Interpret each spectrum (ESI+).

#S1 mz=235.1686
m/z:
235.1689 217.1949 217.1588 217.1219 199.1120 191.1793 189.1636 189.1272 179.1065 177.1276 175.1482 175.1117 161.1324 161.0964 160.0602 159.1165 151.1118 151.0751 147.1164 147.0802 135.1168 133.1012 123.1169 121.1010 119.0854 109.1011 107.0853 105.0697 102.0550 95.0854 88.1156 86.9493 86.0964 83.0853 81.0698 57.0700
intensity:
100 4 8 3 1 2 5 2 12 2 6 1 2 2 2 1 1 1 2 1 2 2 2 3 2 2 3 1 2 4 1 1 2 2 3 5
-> Losses from the precursor: H2O to 217.1588, CH2O2 to 189.1636, C4H8 to 179.1065, C2H4O2 to 175.1482. By mass alone: 161.1324 C12H17+, 159.1165 C12H15+, 151.1118 C10H15O+, 147.1164 C11H15+, 135.1168 C10H15+, 133.1012 C10H13+, 123.1169 C9H15+, 121.1010 C9H13+, 119.0854 C9H11+, 109.1011 C8H13+, 107.0853 C8H11+, 105.0697 C8H9+, 95.0854 C7H11+, 86.0964 C5H12N+, 83.0853 C6H11+, 81.0698 C6H9+, 57.0700 C4H9+. Commonly read as 86.0964 (leucine or isoleucine immonium), though other structures fit. Formula: undetermined. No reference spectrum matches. Eluted at 0.6 min.

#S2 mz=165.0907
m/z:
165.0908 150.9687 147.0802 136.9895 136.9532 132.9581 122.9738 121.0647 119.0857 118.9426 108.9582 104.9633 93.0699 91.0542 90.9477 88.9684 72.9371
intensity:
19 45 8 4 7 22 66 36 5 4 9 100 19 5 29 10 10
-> Best ion formula, uncertain: C10H13O2+. Some main peaks are unassigned, so the spectrum may be mixed. Eluted at 1.4 min.

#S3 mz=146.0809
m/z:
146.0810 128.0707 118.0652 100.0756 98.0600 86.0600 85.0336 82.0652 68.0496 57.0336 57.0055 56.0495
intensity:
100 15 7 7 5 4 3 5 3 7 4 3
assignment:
[precursor] [C6H10NO2+ (loss of H2O)] - [C5H10NO+ (loss of CH2O2)] [C5H8NO+ (loss of CH4O2)] [C4H8NO+ (loss of C2H4O2)] - [C5H8N+ (loss of CH2O2 + H2O)] [C4H6N+ (loss of C2H6O3)] [C3H5O+ (loss of C3H7NO2)] - [C3H6N+ (loss of C3H6O3)]
-> Ion C6H12NO3+, likely [M+H]+ of C6H11NO3; structure open. Eluted at 2.4 min.
Structure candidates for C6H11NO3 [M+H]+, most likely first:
  OCC12COCN1COC2, p=8%
  2-(hydroxymethyl)-5-methyl-3,4-dihydro-2H-pyrrole-3,4-diol, CC1=NC(CO)C(O)C1O, p=4%
  other, p=88%

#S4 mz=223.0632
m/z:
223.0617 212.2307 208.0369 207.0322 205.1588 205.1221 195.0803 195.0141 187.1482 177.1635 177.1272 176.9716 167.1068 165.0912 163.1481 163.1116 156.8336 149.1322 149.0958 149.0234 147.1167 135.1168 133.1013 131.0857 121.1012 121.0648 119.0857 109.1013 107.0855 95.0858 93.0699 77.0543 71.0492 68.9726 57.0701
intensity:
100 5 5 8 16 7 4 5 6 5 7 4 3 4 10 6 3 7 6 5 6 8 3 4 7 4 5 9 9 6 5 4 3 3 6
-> By mass alone: 131.0857 C10H11+, 121.0648 C8H9O+, 119.0857 C9H11+, 107.0855 C8H11+, 95.0858 C7H11+, 93.0699 C7H9+, 71.0492 C4H7O+, 57.0701 C4H9+. Formula: undetermined. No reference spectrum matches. Eluted at 2.6 min.

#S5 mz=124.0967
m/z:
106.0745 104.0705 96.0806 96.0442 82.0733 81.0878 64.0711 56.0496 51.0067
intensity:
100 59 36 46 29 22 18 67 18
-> Formula: undetermined. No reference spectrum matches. Eluted at 5.2 min.

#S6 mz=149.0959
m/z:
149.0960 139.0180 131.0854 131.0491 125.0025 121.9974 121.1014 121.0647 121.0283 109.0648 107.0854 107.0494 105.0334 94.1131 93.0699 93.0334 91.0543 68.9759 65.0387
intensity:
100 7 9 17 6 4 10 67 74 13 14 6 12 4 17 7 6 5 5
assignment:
[precursor] - [C10H11+ (loss of H2O)] - - - [C9H13+ (loss of CO)] [C8H9O+ (loss of C2H4)] - [C7H9O+ (loss of C3H4)] [C8H11+ (loss of C2H2O)] [C7H7O+ (loss of C3H6)] [C7H5O+ (loss of C3H8)] - [C7H9+ (loss of C3H4O)] [C6H5O+ (loss of C4H8)] [C7H7+ (loss of C3H6O)] - [C5H5+ (loss of C5H8O)]
-> Composition C10H13O+; not identified further. Eluted at 5.7 min.

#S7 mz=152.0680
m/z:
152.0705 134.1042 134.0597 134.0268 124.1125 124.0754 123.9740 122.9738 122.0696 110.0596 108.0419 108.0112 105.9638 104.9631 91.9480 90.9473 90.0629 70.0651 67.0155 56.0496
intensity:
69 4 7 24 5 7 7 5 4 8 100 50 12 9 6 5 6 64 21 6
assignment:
- - - - - - - - - [C6H8NO+ (loss of H3NaO)] [C4H7NNaO+ (loss of C2H4O)] - - - - - - [C4H8N+ (loss of C2H3NaO2)] [C2H4NaO+ (loss of C4H7NO)] [C3H6N+ (loss of C3H5NaO2)]
-> Best ion formula, uncertain: C6H11NNaO2+. Eluted at 6.1 min.

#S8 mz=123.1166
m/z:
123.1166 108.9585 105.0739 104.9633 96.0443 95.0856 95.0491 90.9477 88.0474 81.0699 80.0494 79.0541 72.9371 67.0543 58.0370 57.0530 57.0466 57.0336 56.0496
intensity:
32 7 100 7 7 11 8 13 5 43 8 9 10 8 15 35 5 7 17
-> Composition C9H15+; not identified further. Possibly formed in the source. Eluted at 6.2 min.

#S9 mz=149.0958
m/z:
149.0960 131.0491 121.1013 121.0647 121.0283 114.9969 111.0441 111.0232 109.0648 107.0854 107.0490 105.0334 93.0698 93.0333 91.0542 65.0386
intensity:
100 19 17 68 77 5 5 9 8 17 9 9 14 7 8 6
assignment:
[precursor] - [C9H13+ (loss of CO)] [C8H9O+ (loss of C2H4)] - - - - [C7H9O+ (loss of C3H4)] [C8H11+ (loss of C2H2O)] [C7H7O+ (loss of C3H6)] [C7H5O+ (loss of C3H8)] [C7H9+ (loss of C3H4O)] [C6H5O+ (loss of C4H8)] [C7H7+ (loss of C3H6O)] [C5H5+ (loss of C5H8O)]
-> Composition C10H13O+; not identified further. Eluted at 7.2 min.

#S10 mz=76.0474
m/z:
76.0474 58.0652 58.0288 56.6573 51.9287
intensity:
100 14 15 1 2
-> Composition C3H7O2+; not identified further. What was isolated is the M+1 isotope of that ion. Eluted at 8.4 min.

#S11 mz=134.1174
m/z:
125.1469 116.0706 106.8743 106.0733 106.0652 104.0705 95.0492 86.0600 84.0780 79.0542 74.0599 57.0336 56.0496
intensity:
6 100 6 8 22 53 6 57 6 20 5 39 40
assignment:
- - - - - [C4H10NO2+ (loss of C2H6)] - [C4H8NO+ (loss of C2H8O)] - - [C3H8NO+ (loss of C3H8O)] [C3H5O+ (loss of C3H11NO)] [C3H6N+ (loss of C3H10O2)]
-> Composition C6H16NO2+; not identified further. Eluted at 8.4 min.
Structure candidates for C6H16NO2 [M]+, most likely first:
  bis(2-hydroxyethyl)-dimethylazanium, C[N+](C)(CCO)CCO, p=13%
  other, p=87%

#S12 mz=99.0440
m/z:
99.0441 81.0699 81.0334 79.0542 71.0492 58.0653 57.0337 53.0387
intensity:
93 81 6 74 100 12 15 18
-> Composition C5H7O2+; not identified further. Eluted at 8.7 min.

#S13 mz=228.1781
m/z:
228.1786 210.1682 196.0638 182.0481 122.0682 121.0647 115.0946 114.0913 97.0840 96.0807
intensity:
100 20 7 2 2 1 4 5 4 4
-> Best ion formula, uncertain: C12H23N2O2+. What was isolated is the M+1 isotope of that ion. Eluted at 9.0 min.

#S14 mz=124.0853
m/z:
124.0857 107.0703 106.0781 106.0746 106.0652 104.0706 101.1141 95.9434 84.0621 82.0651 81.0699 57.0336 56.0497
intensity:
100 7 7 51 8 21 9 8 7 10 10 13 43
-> Losses from the precursor: H2O to 106.0746. By mass alone: 82.0651 C5H8N+, 81.0699 C6H9+, 56.0497 C3H6N+. Formula: undetermined. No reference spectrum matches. Eluted at 9.1 min.

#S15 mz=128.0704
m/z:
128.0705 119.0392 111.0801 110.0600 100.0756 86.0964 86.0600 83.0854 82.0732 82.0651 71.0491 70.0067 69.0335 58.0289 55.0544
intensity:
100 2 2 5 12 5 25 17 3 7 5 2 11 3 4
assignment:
[precursor] - - [C6H8NO+ (loss of H2O)] [C5H10NO+ (loss of CO)] - [C4H8NO+ (loss of C2H2O)] - - [C5H8N+ (loss of CH2O2)] [C4H7O+ (loss of C2H3NO)] - [C4H5O+ (loss of C2H5NO)] [C2H4NO+ (loss of C4H6O)] [C4H7+ (loss of C2H3NO2)]
-> Ion C6H10NO2+, likely [M+H]+ of C6H9NO2; structure open. A better scan would help confirm this. Eluted at 9.1 min.

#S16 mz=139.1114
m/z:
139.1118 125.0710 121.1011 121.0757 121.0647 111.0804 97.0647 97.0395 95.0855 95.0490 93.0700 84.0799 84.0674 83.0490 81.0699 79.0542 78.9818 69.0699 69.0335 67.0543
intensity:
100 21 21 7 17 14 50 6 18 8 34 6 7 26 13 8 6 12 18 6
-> Losses from the precursor: H2O to 121.1011, C3H6 to 97.0647, C2H6O to 93.0700, C4H8 to 83.0490. By mass alone: 121.1011 C9H13+, 111.0804 C7H11O+, 97.0647 C6H9O+, 95.0855 C7H11+, 95.0490 C6H7O+, 93.0700 C7H9+, 83.0490 C5H7O+, 81.0699 C6H9+, 79.0542 C6H7+, 69.0699 C5H9+, 69.0335 C4H5O+, 67.0543 C5H7+. Formula: undetermined. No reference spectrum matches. Eluted at 9.5 min.

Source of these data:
Instrument: Q Exactive HF
Material: river surface water
Method: LC-HRMS Q Exactive HF, positive mode
Extract: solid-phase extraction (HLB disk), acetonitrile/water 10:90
Setting: river, Luxembourg monitoring
Title: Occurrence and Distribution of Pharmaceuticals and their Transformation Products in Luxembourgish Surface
